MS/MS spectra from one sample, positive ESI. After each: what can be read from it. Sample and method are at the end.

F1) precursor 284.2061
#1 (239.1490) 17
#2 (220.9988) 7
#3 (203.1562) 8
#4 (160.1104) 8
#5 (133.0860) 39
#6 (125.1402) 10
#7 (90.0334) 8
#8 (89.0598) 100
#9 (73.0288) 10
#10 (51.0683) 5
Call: Ion C12H30NO6+, likely [M+NH4]+ of C12H26O6; structure open. Likely class: Organooxygen compounds. tR 160 s.
Assigned peaks: 73.0288 C3H5O2+; 89.0598 C4H9O2+; 133.0860 C6H13O3+; 239.1490 C10H23O6+ loss of C2H7N
Structure candidates for C12H26O6 [M+NH4]+, most likely first: 0.53 3,6,9,12,15-Pentaoxaheptadecan-1-ol, CCOCCOCCOCCOCCOCCO; 0.47 none of these

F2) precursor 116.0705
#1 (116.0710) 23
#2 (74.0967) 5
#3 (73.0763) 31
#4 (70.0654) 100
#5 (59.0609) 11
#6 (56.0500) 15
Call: Likely Proline, O=C(O)C1CCCN1 or a close isomer (C5H9NO2, [M+H]+). Likely class: Carboxylic acids and derivatives. tR 488 s.
Assigned peaks: 56.0500 C3H6N+ loss of C2H4O2; 70.0654 C4H8N+ loss of CH2O2; 116.0710 precursor
Structure candidates for C5H9NO2 [M+H]+, most likely first: 0.46 Proline, O=C(O)C1CCCN1; 0.54 none of these

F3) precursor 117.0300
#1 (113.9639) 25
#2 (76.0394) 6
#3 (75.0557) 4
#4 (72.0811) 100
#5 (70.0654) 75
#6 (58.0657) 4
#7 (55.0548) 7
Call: No annotation. tR 500 s.

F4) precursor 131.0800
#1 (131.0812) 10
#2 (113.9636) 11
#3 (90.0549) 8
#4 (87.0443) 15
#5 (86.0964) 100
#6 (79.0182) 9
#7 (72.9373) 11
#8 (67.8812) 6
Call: Fragments with one fitting formula: 90.0549 C3H8NO2+, 87.0443 C4H7O2+. tR 557 s.

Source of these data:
Source given for the study: environmental samples
Instrument: Q Exactive
Preparation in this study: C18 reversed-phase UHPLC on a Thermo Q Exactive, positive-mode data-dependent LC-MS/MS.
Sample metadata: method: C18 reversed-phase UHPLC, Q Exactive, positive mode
Data set: EMP 500 Metabolomics
Tags: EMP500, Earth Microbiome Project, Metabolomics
